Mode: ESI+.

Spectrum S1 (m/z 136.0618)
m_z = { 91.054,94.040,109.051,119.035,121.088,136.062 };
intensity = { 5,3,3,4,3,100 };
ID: Ion formula C5H6N5+; adduct and structure open. RT 34 s.
Annotated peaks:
m/z 94.040 C4H4N3+
m/z 109.051 C4H5N4+
m/z 119.035 C5H3N4+
m/z 136.062 C5H6N5+ precursor

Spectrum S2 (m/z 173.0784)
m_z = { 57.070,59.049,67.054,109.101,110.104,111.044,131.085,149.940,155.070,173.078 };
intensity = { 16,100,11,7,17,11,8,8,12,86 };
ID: Ion formula probably C6H14NaO4+. RT 35 s.
Annotated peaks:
m/z 57.070 C4H9+
m/z 59.049 C3H7O+
m/z 67.054 C5H7+
m/z 173.078 C6H14NaO4+ precursor

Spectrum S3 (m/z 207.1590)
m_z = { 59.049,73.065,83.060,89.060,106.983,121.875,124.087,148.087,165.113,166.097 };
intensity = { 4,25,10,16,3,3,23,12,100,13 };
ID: C10H23O4+; most likely C10H22O4 as [M+H]+. No structure assigned. RT 35 s.

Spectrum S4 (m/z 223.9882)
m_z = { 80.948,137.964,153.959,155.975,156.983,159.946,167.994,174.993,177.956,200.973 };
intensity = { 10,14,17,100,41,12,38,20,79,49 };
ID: Likely inorganic or metal-containing ion. RT 36 s.

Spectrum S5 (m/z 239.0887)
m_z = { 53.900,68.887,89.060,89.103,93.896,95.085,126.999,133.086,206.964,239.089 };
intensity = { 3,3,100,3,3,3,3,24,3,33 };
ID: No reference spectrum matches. No confident formula. Low-mass fragments fit 133.086 C6H13O3+, 89.060 C4H9O2+. Possible markers: 133.086 (polyethylene glycol unit), 89.060 (polyethylene glycol unit). RT 36 s.

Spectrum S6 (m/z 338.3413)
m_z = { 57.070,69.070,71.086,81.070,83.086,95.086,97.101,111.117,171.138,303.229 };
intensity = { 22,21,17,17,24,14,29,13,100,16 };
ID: Ion formula C22H44NO+; adduct and structure open. RT 37 s.
Annotated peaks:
m/z 57.070 C4H9+
m/z 69.070 C5H9+
m/z 71.086 C5H11+
m/z 81.070 C6H9+
m/z 83.086 C6H11+
m/z 95.086 C7H11+
m/z 97.101 C7H13+
m/z 111.117 C8H15+

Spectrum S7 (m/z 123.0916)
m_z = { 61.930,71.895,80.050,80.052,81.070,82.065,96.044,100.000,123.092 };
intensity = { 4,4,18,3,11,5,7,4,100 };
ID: C7H11N2+; most likely C7H10N2 as [M+H]+. No structure assigned. This scan alone may not settle the call. RT 37 s.
Annotated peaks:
m/z 80.050 C5H6N+
m/z 81.070 C6H9+
m/z 82.065 C5H8N+
m/z 123.092 C7H11N2+ precursor

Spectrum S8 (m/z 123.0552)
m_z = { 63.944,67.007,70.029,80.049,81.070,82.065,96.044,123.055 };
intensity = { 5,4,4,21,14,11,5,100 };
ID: Ion formula C6H7N2O+; adduct and structure open. This scan alone may not settle the call. RT 38 s.

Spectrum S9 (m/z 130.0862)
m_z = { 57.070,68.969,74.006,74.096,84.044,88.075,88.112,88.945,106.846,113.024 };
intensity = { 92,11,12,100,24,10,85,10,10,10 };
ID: Ion formula probably C6H12NO2+. The call may need more than this one scan. RT 39 s.
Annotated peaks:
m/z 57.070 C4H9+
m/z 74.096 C4H12N+
m/z 84.044 C4H6NO+
m/z 88.075 C4H10NO+

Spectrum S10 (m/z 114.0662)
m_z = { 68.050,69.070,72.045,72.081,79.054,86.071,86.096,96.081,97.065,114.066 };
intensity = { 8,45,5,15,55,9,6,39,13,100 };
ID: Ion formula C4H8N3O+; adduct and structure open. RT 41 s.

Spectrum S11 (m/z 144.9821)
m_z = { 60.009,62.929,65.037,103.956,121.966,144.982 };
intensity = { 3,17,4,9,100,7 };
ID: Likely inorganic or metal-containing ion. RT 41 s.

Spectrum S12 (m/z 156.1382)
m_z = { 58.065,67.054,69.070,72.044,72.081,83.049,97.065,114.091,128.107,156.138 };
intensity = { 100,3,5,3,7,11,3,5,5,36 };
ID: Tentatively Triacetonamine, CC1(C)CC(=O)CC(C)(C)N1 or a related isomer (C9H17NO, [M+H]+). Class: Piperidines. RT 42 s.
Possible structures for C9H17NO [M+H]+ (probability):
Triacetonamine, CC1(C)CC(=O)CC(C)(C)N1 (41%)
not listed (59%)
Annotated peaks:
m/z 58.065 C3H8N+
m/z 69.070 C5H9+
m/z 72.081 C4H10N+
m/z 83.049 C5H7O+
m/z 114.091 C6H12NO+
m/z 128.107 C7H14NO+
m/z 156.138 C9H18NO+ precursor

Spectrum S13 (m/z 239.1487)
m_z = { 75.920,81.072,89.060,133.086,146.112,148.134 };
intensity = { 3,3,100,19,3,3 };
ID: [M+H]+ of C10H22O6; probably pentaethylene glycol, OCCOCCOCCOCCOCCO or a near isomer. Class: Organooxygen compounds. RT 43 s.
Possible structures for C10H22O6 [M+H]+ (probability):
pentaethylene glycol, OCCOCCOCCOCCOCCO (44%)
not listed (56%)
Annotated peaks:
m/z 89.060 C4H9O2+
m/z 133.086 C6H13O3+

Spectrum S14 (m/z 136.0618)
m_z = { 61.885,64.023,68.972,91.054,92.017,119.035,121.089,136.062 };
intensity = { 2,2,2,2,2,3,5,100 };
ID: Ion formula C5H6N5+; adduct and structure open. RT 44 s.

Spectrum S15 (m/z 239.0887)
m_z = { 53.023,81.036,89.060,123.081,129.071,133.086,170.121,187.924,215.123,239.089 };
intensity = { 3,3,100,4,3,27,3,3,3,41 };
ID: [M+Na]+ of C10H16O5; best candidate, uncertain: Lactone G (AA-DEG), O=C1CCCCC(=O)OCCOCCO1. Another ion of the same compound would help confirm this. RT 45 s.
Annotated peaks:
m/z 89.060 C4H9O2+
m/z 133.086 C6H13O3+
m/z 239.089 C10H16NaO5+ precursor

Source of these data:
Source: Komagataella phaffii
Acquired on: Q Exactive HF
This injection: method: HILIC BEH Amide, positive mode, Q Exactive HF, ddMS2
Data set: Komagataella phaffii metabolites BEH Amide 10mM HCOONH4 17min
Keywords: yeast, HILIC, metabolites
Repository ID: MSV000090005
